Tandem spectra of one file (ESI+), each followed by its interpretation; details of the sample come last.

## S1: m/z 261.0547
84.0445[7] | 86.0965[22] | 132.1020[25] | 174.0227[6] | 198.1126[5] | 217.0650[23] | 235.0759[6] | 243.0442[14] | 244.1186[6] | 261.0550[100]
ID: Losses from the precursor: H2O to 243.0442, CO2 to 217.0650. Small ions: 86.0965 C5H12N+, 84.0445 C4H6NO+. Commonly read as 86.0965 (leucine or isoleucine immonium), 84.0445 (glutamate or glutamine fragment), though other structures fit.

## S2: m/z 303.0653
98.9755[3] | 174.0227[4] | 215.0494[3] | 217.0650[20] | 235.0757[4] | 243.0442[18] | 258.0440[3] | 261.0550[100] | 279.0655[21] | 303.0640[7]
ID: Losses from the precursor: C2H2O to 261.0550, C2H4O2 to 243.0442, C3H2O3 to 217.0650.

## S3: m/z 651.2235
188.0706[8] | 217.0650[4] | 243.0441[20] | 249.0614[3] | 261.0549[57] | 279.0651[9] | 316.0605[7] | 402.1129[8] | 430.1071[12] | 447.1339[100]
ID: Tentative formulas, best first: C26H39N2O17+ 0.36.
